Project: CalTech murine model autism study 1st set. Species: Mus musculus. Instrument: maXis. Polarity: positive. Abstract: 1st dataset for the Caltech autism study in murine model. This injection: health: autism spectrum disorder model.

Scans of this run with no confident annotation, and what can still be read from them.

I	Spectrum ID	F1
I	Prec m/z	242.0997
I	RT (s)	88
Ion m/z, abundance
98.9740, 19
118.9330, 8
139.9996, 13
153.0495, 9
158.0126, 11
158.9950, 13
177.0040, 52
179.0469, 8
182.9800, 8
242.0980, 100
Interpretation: Best ion formula, uncertain: C9H17NNaO5+. This ion alone may not settle the call. Much of the strong signal is not assigned to this ion.

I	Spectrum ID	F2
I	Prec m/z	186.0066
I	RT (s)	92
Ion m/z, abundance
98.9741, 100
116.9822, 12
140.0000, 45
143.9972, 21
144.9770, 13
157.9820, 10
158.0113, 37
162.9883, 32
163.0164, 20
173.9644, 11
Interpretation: Probably not a sample metabolite as such: calcium adduct ion, CaC6H7N2ONa+. Estimated probability 0.91.

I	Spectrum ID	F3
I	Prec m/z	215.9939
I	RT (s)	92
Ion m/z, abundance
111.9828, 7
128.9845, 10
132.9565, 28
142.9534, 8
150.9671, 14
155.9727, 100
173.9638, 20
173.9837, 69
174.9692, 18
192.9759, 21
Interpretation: Reads as inorganic or metal-containing ion. Estimated probability 0.80.

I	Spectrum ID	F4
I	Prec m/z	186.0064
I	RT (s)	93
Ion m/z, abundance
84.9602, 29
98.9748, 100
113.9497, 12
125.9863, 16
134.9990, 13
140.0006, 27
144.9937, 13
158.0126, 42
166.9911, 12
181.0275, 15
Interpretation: Probably not a sample metabolite as such: calcium adduct ion, CaC6H7N2ONa+. Estimated probability 0.91.

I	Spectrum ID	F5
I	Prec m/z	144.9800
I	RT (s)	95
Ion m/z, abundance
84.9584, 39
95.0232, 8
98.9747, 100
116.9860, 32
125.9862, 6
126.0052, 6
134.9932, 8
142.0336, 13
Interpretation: Reads as inorganic or metal-containing ion. Estimated probability 0.80.

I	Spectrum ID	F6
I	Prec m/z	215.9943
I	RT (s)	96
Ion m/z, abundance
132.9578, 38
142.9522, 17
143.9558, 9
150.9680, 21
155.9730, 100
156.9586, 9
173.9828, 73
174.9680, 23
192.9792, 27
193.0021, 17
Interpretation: Reads as inorganic or metal-containing ion. Estimated probability 0.80.

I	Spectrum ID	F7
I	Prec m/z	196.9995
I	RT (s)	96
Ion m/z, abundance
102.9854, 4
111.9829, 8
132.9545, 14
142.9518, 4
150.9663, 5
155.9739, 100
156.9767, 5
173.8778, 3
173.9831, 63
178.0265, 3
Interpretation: Reads as inorganic or metal-containing ion. Estimated probability 0.80.

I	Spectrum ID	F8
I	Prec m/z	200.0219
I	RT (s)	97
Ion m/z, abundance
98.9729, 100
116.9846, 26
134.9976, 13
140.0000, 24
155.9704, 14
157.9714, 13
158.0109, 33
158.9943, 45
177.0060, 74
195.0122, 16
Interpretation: Probably not a sample metabolite as such: calcium adduct ion, CaC6H10NO4+. Estimated probability 0.97.

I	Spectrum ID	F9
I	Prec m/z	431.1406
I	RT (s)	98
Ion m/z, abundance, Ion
136.0614, 13, C7H8N2O+•
137.0441, 100, 
138.0521, 10, 
164.9812, 7, 
168.9711, 8, 
186.1064, 7, 
313.2065, 7, 
327.1634, 7, 
341.0471, 7, C14H13O10+ (loss of C2H10N4)
401.2586, 7, 
Interpretation: Likely formula C16H22N4O10 ([M+H]+, ion C16H23N4O10+). This scan alone may not settle the call. Estimated probability 0.87.

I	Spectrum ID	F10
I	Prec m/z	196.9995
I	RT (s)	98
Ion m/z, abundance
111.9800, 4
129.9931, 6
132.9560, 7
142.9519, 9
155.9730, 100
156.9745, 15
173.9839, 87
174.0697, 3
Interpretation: Reads as inorganic or metal-containing ion. Estimated probability 0.80.

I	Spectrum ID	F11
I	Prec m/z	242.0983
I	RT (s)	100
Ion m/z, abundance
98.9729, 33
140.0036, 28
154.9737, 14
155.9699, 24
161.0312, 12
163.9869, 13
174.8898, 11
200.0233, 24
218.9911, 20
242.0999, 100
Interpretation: The ion is C9H17NNaO5+. This ion alone may not settle the call. Much of the strong signal is not assigned to this ion.

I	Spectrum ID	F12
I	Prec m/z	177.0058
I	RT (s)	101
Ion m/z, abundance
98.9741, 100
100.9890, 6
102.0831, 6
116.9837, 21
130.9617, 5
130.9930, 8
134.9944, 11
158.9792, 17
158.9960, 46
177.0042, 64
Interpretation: Reads as inorganic or metal-containing ion. Estimated probability 0.80.

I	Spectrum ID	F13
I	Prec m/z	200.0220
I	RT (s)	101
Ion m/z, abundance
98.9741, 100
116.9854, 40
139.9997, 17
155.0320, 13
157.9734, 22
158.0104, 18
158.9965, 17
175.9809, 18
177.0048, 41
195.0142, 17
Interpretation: Probably not a sample metabolite as such: calcium adduct ion, CaC6H10NO4+. This scan alone may not settle the call. Estimated probability 0.95.

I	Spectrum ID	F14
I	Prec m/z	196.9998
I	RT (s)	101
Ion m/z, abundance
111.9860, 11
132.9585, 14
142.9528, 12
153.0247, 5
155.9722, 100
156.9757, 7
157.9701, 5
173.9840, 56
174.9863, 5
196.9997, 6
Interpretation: Reads as inorganic or metal-containing ion. Estimated probability 0.80.

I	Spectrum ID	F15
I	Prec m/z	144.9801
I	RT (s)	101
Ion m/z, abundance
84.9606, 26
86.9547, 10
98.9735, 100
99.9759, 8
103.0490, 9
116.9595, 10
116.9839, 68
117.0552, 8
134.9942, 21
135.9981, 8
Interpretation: Reads as inorganic or metal-containing ion. Estimated probability 0.80.

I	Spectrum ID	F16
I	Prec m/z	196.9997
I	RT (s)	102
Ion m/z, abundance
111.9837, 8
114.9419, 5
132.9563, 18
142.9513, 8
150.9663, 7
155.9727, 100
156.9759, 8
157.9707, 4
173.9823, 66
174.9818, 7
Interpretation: Reads as inorganic or metal-containing ion. Estimated probability 0.80.

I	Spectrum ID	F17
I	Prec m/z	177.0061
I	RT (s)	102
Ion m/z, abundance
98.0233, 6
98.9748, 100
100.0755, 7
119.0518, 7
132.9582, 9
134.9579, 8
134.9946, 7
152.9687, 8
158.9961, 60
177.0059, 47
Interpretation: Reads as inorganic or metal-containing ion. Estimated probability 0.80.

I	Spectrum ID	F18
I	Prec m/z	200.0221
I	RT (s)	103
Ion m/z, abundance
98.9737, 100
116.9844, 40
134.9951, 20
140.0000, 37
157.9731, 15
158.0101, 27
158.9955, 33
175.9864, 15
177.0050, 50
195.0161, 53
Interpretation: Probably not a sample metabolite as such: calcium adduct ion, CaC6H10NO4+. Estimated probability 0.97.

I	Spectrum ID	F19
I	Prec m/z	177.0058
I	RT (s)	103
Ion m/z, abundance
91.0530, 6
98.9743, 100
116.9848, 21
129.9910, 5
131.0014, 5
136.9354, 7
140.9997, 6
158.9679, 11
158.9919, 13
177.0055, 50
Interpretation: Reads as inorganic or metal-containing ion. Estimated probability 0.80.

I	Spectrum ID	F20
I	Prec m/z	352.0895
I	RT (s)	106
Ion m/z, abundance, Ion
95.0215, 6, 
97.0277, 35, C5H5O2+
112.0495, 100, C4H6N3O+
113.0534, 22, 
142.0267, 6, 
185.1282, 6, C9H17N2O2+
231.0406, 8, C9H12O5P+
265.1151, 6, 
286.9829, 7, 
326.9728, 6, 
Interpretation: Best ion formula, uncertain: C11H19N3O8P+. Estimated probability 0.58.
Chance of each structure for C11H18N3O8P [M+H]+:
- CCOP(=O)(O)OCC1OC(n2ccc(N)nc2=O)C(O)C1O, p=0.22
- COP(=O)(OC)OCC1OC(n2ccc(N)nc2=O)C(O)C1O, p=0.07
- CCOC1C(O)C(COP(=O)(O)O)OC1n1ccc(N)nc1=O, p=0.04
- none of these, p=0.67

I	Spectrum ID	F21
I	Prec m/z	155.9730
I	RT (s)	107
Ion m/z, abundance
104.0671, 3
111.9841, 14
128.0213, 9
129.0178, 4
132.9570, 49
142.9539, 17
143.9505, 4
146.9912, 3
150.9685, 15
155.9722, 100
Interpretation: Reads as inorganic or metal-containing ion. Estimated probability 0.80.

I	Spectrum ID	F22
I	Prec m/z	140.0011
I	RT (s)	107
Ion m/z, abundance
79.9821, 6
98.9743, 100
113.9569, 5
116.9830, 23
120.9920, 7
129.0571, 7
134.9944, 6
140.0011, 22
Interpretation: Reads as inorganic or metal-containing ion. Estimated probability 0.80.

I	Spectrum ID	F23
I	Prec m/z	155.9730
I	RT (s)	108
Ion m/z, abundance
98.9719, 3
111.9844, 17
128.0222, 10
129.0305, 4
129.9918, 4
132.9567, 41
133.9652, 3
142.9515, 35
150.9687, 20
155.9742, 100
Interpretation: Reads as inorganic or metal-containing ion. Estimated probability 0.80.

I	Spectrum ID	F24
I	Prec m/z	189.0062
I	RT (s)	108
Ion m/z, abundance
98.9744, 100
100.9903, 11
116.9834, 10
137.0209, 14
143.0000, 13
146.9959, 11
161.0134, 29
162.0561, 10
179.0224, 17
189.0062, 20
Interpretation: Precursor loses C2H2O to 146.9959, CH2O2 to 143.0000. Candidate ion formulas, none certain: C6H6ClN2O3+ (40% of fragment height).

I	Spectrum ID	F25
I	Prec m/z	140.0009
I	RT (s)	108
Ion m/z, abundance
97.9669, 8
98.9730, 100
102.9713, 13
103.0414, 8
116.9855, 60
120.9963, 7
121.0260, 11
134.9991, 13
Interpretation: Reads as inorganic or metal-containing ion. Estimated probability 0.80.

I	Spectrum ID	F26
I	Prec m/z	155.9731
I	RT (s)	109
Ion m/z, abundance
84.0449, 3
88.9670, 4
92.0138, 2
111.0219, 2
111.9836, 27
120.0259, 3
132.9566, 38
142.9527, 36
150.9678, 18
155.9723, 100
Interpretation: Reads as inorganic or metal-containing ion. Estimated probability 0.80.

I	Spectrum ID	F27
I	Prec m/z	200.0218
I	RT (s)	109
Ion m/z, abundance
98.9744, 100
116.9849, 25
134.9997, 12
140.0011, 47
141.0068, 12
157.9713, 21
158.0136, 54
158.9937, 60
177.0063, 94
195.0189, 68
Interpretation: Probably not a sample metabolite as such: calcium adduct ion, CaC6H10NO4+. Estimated probability 0.97.

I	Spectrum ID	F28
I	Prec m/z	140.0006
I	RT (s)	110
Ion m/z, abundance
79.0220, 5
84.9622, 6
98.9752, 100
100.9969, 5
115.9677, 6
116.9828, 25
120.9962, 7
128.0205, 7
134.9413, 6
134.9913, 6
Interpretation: Reads as inorganic or metal-containing ion. Estimated probability 0.80.

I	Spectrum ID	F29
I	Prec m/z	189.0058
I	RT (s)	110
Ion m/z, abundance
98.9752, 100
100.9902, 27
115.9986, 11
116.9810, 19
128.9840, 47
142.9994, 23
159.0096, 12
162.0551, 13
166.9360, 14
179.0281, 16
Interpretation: Best ion formula, uncertain: C6H6ClN2O3+. This scan alone may not settle the call.

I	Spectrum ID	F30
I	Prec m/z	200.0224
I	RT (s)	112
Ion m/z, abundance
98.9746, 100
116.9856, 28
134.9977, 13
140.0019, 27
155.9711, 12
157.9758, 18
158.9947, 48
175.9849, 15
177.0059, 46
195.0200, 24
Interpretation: Probably not a sample metabolite as such: calcium adduct ion, CaC6H10NO4+. Estimated probability 0.97.
